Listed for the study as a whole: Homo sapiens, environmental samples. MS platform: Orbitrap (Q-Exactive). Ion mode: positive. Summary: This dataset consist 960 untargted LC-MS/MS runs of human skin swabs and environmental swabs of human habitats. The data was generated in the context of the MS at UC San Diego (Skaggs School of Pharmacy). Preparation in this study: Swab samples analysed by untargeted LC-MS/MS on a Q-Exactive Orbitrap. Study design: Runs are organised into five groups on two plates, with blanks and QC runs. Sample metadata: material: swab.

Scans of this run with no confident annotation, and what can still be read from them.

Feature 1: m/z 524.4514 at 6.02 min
83.086, 4 "C6H11+"
85.102, 18 "C6H13+"
87.045, 3
89.060, 100
90.063, 5
97.102, 6 "C7H13+"
99.117, 3
111.117, 3
117.091, 3
133.086, 55
134.089, 4
177.112, 17
178.115, 2
195.122, 3
239.149, 2
283.175, 15 "C12H27O7+"
313.310, 5
357.336, 2
445.261, 3
507.425, 17 "C28H59O7+ (loss of NH3)"
508.428, 6
Call: Tentatively CCCCCCCCCCCCCCCCOCCOCCOCCOCCOCCOCCO or a related isomer (C28H58O7, [M+NH4]+). Likely class: Organooxygen compounds. Confidence 0.57.
Structure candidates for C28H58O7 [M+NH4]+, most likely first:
  CCCCCCCCCCCCCCCCOCCOCCOCCOCCOCCOCCO, p=57%
  none of these, p=43%

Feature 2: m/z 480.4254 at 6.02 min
83.086, 3
85.102, 18 "C6H13+"
87.044, 2
89.060, 100
90.063, 5
97.102, 6 "C7H13+"
111.117, 3
117.091, 4
133.086, 54
134.089, 4
151.096, 4 "C6H15O4+"
177.112, 12
195.122, 3
239.149, 21 "C10H23O6+"
240.152, 3
313.309, 3
435.367, 2
463.399, 23 "C26H55O6+ (loss of NH3)"
464.402, 9
Call: Tentatively 2-[2-[2-[2-(2-hexadecoxyethoxy)ethoxy]ethoxy]ethoxy]ethanol, CCCCCCCCCCCCCCCCOCCOCCOCCOCCOCCO or a related isomer (C26H54O6, [M+NH4]+). Confidence 0.57.
Structure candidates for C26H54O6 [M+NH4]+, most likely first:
  2-[2-[2-[2-(2-hexadecoxyethoxy)ethoxy]ethoxy]ethoxy]ethanol, CCCCCCCCCCCCCCCCOCCOCCOCCOCCOCCO, p=57%
  none of these, p=43%

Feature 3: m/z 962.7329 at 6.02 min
87.045, 4
89.060, 5 "C4H9O2+"
97.101, 4 "C7H13+"
99.081, 3
101.096, 11 "C6H13O+"
115.076, 5 "C6H11O2+"
115.112, 65 "C7H15O+"
116.115, 5
117.091, 43 "C6H13O2+"
118.094, 3
133.086, 3
159.138, 3
173.153, 100 "C10H21O2+"
174.157, 10
175.133, 9 "C9H19O3+"
231.195, 10 "C13H27O3+"
233.174, 4
311.294, 4 "C20H39O2+"
447.346, 11 "C28H47O4+"
448.349, 4
Call: Ion formula probably C49H104NO16+. Confidence 0.50.
Structure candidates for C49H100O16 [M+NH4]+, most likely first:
  CCCCOCC(C)OCC(C)OCC(C)OCC(C)OCC(C)OCC(C)OCC(C)OCC(C)OCC(C)OCC(C)OCC(C)OCC(C)OCC(C)OCC(C)OCC(C)O (in silico), p=13%
  none of these, p=87%

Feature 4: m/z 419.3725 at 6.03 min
83.086, 3
85.102, 20 "C6H13+"
87.045, 3
89.060, 100
90.063, 5
97.102, 5 "C7H13+"
107.071, 8 "C4H11O3+"
111.117, 2
133.086, 37
134.089, 2
151.096, 9 "C6H15O4+"
177.112, 7
195.122, 22 "C8H19O5+"
196.127, 2
295.261, 2
335.166, 2
337.181, 3
339.197, 2
339.286, 3
355.189, 3
357.208, 16
375.219, 6
419.373, 5 "C24H51O5+ (precursor)"
Call: Tentatively 2-[2-[2-(2-hexadecoxyethoxy)ethoxy]ethoxy]ethanol, CCCCCCCCCCCCCCCCOCCOCCOCCOCCO or a related isomer (C24H50O5, [M+H]+). Likely class: Organooxygen compounds. Confidence 0.52.
Structure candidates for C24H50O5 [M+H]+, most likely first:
  2-[2-[2-(2-hexadecoxyethoxy)ethoxy]ethoxy]ethanol, CCCCCCCCCCCCCCCCOCCOCCOCCOCCO, p=44%
  none of these, p=56%

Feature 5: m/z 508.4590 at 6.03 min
81.070, 5 "C6H9+"
83.086, 5 "C6H11+"
85.102, 18 "C6H13+"
87.045, 45 "C4H7O2+"
88.049, 2
89.060, 100
90.063, 5
95.086, 5 "C7H11+"
97.102, 7 "C7H13+"
107.072, 3
107.087, 3
109.103, 3
111.117, 3
117.091, 4
133.086, 65
134.091, 5
151.097, 4 "C6H15O4+"
177.112, 16
195.126, 5
239.149, 23 "C10H23O6+"
240.156, 2
283.180, 3
283.263, 3
313.309, 4
357.343, 2
447.355, 4
463.399, 40 "C26H55O6+ (loss of C2H7N)"
464.403, 17
465.412, 2
493.420, 2
508.457, 20 "C28H62NO6+ (precursor)"
Call: C28H62NO6+; most likely C28H58O6 as [M+NH4]+. No structure assigned. A better scan would help confirm this. Confidence 0.74.

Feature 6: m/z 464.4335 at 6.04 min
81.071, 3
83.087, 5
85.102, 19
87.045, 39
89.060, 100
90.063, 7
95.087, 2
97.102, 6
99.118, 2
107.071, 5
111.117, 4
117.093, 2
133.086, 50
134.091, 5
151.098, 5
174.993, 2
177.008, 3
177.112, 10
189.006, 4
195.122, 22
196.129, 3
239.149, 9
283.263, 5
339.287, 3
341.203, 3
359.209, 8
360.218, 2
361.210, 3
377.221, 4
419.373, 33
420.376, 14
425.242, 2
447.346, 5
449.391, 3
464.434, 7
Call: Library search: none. Formula: undetermined. Low-mass fragments fit 133.086 C6H13O3+, 107.071 C4H11O3+, 97.102 C7H13+, 89.060 C4H9O2+, 87.045 C4H7O2+, 85.102 C6H13+. Often a marker: 133.086 (polyethylene glycol unit), 89.060 (polyethylene glycol unit); isomers are possible.

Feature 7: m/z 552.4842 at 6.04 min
81.070, 4
83.086, 6 "C6H11+"
85.076, 4
85.102, 20 "C6H13+"
87.045, 27 "C4H7O2+"
89.060, 100
90.063, 5
95.086, 2
97.102, 8 "C7H13+"
99.117, 2
107.071, 3
109.101, 4 "C8H13+"
110.072, 3
111.117, 3
117.091, 6 "C6H13O2+"
131.071, 2
133.086, 60
134.089, 4
177.112, 22
195.122, 3
221.139, 3
223.064, 3
239.150, 4
283.175, 18 "C12H27O7+"
284.180, 3
313.310, 7
327.202, 2
355.070, 4
357.336, 2
447.346, 5
473.320, 6
507.425, 28 "C28H59O7+ (loss of C2H7N)"
508.429, 12
537.436, 3
552.482, 30 "C30H66NO7+ (precursor)"
Call: Tentatively CCCCCCCCCCCCCCCCCCOCCOCCOCCOCCOCCOCCO or a related isomer (C30H62O7, [M+NH4]+). Likely class: Organooxygen compounds. Confidence 0.68.
Structure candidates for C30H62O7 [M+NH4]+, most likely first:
  CCCCCCCCCCCCCCCCCCOCCOCCOCCOCCOCCOCCO, p=68%
  none of these, p=32%

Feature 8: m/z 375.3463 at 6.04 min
83.086, 4
85.102, 17 "C6H13+"
89.060, 100
90.064, 5
97.103, 4
107.071, 6 "C4H11O3+"
133.086, 21
151.096, 38 "C6H15O4+"
152.102, 3
156.138, 6
Call: Likely 2-[2-(2-hexadecoxyethoxy)ethoxy]ethanol, CCCCCCCCCCCCCCCCOCCOCCOCCO or a close isomer (C22H46O4, [M+H]+). Likely class: Organooxygen compounds. Confidence 0.71.
Structure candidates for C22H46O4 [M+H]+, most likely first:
  2-[2-(2-hexadecoxyethoxy)ethoxy]ethanol, CCCCCCCCCCCCCCCCOCCOCCOCCO, p=71%
  none of these, p=29%
